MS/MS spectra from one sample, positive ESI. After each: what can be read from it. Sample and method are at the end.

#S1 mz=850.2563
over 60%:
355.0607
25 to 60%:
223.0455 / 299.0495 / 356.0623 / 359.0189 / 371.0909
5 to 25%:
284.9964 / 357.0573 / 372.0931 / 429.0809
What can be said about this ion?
Tentative composition C42H44NO18+. This ion alone may not settle the call. Confidence 0.81. Eluted at 7.6 min.

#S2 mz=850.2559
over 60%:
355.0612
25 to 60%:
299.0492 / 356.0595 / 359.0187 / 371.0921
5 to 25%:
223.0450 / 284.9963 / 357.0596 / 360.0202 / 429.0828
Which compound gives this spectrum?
Tentative composition C42H44NO18+. This ion alone may not settle the call. Confidence 0.78. Eluted at 7.6 min.

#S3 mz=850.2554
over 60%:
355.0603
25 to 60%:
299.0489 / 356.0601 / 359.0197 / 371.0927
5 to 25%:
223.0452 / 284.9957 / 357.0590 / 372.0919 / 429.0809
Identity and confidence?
Tentative composition C42H44NO18+. This ion alone may not settle the call. Confidence 0.78. Eluted at 7.7 min.

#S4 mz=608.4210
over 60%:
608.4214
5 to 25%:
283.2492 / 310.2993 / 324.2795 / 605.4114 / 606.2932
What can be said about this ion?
Tentative composition C31H64NO6P2+. A better scan would help confirm this. Eluted at 7.9 min.

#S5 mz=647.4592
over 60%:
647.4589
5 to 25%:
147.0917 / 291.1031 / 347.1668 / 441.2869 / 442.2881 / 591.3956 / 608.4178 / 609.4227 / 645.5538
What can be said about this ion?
Neutral losses: C4H8 to 591.3956. Low-mass fragments fit 147.0917 C9H11N2+. Eluted at 7.9 min.

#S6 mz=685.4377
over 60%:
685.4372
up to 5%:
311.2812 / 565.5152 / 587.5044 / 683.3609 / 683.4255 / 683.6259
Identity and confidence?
Ion formula C42H63NaO4P+; adduct and structure open. This ion alone may not settle the call. Eluted at 8.2 min.

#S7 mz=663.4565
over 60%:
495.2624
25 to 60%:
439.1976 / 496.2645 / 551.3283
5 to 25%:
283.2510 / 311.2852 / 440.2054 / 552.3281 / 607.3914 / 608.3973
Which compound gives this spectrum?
Neutral losses: C4H8 to 607.3914. Ion formula C42H64O4P+; adduct and structure open. A better scan would help confirm this. Eluted at 8.2 min.

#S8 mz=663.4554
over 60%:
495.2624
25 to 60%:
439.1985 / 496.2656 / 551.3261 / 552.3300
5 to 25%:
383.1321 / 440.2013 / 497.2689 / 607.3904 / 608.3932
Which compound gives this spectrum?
Neutral losses: C4H8 to 607.3904. Ion formula C42H64O4P+; adduct and structure open. A better scan would help confirm this. Eluted at 8.3 min.

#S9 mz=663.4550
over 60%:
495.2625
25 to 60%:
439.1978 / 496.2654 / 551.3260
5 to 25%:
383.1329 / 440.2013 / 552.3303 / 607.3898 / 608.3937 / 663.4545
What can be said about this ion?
Neutral losses: C4H8 to 607.3898. Ion formula C42H64O4P+; adduct and structure open. A better scan would help confirm this. Eluted at 8.3 min.

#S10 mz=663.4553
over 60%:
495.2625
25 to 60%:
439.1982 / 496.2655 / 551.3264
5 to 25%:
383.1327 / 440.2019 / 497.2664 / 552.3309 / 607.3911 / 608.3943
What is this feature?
Neutral losses: C4H8 to 607.3911. Ion formula C42H64O4P+; adduct and structure open. A better scan would help confirm this. Eluted at 8.3 min.

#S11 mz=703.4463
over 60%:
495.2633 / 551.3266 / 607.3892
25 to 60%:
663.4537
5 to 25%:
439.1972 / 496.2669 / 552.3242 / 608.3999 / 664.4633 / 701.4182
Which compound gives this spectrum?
Main product ions: 663.4537 C42H64O4P+, 495.2633 C28H41NaO4P+. Tentative composition C42H65NaO5P+. Confidence 0.87. Eluted at 8.4 min.

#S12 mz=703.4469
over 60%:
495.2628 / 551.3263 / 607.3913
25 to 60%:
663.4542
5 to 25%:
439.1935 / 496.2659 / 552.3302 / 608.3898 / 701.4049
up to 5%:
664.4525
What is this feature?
Fragment formulas: 551.3263 C32H49NaO4P+, 495.2628 C28H41NaO4P+. Tentative composition C42H65NaO5P+. Confidence 0.87. Eluted at 8.4 min.

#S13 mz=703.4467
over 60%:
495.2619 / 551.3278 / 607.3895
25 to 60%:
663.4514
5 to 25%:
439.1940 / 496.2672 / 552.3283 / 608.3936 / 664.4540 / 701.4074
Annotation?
Tentative composition C42H65NaO5P+. Confidence 0.87. Eluted at 8.5 min.

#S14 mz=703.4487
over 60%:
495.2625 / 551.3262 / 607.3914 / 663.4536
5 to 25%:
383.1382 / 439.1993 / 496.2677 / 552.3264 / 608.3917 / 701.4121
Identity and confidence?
Main product ions: 607.3914 C38H56O4P+, 551.3262 C32H49NaO4P+, 495.2625 C28H41NaO4P+, 383.1382 C20H25NaO4P+. Tentative composition C42H65NaO5P+. Confidence 0.87. Eluted at 8.5 min.

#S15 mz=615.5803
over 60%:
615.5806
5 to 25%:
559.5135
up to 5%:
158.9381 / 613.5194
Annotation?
Tentative composition C38H76N2NaO2+. A better scan would help confirm this. Eluted at 8.8 min.

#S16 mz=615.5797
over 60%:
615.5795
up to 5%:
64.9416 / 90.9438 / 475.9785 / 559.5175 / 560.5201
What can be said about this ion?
Reads as inorganic or metal-containing ion. Confidence 0.65. Eluted at 8.8 min.

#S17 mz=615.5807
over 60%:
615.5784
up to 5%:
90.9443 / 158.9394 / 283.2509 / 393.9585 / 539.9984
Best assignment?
Tentative composition C38H76N2NaO2+. A better scan would help confirm this. Eluted at 8.9 min.

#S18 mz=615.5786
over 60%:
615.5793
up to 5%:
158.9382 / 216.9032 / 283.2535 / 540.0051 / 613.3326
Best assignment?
Reads as inorganic or metal-containing ion. A better scan would help confirm this. Confidence 0.78. Eluted at 8.9 min.

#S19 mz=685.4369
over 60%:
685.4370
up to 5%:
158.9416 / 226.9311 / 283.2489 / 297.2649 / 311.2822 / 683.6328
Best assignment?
Tentative composition C42H63NaO4P+. This ion alone may not settle the call. Eluted at 8.9 min.

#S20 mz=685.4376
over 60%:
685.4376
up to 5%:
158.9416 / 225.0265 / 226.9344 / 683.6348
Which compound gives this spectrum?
Tentative composition C42H63NaO4P+. This ion alone may not settle the call. Eluted at 9.0 min.

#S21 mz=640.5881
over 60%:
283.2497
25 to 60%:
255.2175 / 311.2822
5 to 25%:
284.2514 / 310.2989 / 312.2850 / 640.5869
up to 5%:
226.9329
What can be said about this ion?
Tentative composition C39H78NO5+. Confidence 0.69. Eluted at 9.0 min.

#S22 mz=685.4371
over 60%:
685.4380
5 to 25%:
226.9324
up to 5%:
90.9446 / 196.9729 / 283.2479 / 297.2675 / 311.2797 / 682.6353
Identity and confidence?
Tentative composition C42H63NaO4P+. This ion alone may not settle the call. Eluted at 9.0 min.

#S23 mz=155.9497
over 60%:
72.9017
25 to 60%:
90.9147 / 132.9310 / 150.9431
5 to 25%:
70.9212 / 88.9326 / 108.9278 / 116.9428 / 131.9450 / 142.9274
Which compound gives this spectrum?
Reads as inorganic or metal-containing ion. Confidence 0.80. Eluted at 9.5 min.

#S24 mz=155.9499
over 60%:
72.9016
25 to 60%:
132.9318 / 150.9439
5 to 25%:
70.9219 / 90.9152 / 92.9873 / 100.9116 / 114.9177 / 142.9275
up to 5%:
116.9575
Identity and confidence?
Reads as inorganic or metal-containing ion. Confidence 0.80. Eluted at 9.5 min.

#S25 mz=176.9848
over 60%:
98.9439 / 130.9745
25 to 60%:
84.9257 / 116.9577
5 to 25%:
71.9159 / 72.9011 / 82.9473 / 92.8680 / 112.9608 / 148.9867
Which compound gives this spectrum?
Reads as inorganic or metal-containing ion. Confidence 0.80. Eluted at 9.5 min.

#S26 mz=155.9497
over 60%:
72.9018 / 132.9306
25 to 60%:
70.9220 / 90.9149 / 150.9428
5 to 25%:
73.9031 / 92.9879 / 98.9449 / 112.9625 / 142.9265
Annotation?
Reads as inorganic or metal-containing ion. Confidence 0.80. Eluted at 9.5 min.

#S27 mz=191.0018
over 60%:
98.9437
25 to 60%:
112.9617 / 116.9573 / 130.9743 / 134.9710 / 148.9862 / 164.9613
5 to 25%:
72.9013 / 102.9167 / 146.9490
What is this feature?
Reads as inorganic or metal-containing ion. Confidence 0.80. Eluted at 9.5 min.

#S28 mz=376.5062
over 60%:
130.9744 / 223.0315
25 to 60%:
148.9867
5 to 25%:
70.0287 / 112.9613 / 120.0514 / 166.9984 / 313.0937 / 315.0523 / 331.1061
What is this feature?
Reads as inorganic or metal-containing ion. A better scan would help confirm this. Confidence 0.76. Eluted at 9.5 min.

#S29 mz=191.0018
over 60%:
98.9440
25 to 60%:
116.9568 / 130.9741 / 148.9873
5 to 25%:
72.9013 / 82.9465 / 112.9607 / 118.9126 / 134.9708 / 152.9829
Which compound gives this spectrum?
Reads as inorganic or metal-containing ion. Confidence 0.80. Eluted at 9.6 min.

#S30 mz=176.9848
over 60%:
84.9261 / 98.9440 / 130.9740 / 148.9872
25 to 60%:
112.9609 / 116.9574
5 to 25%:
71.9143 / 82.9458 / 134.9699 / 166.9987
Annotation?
Reads as inorganic or metal-containing ion. Confidence 0.80. Eluted at 9.6 min.

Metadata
Sample origin: Staphylococcus sp.
Acquired on: impact HD
Preparation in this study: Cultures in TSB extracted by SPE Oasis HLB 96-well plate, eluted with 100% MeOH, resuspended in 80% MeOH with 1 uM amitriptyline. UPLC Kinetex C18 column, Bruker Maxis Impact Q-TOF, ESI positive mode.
Medium: TSB
Extract: SPE HLB, 100% MeOH elution
Setting: human skin isolate
Material: culture extract of skin isolate
Data set: Human Skin Microbiome Isolates
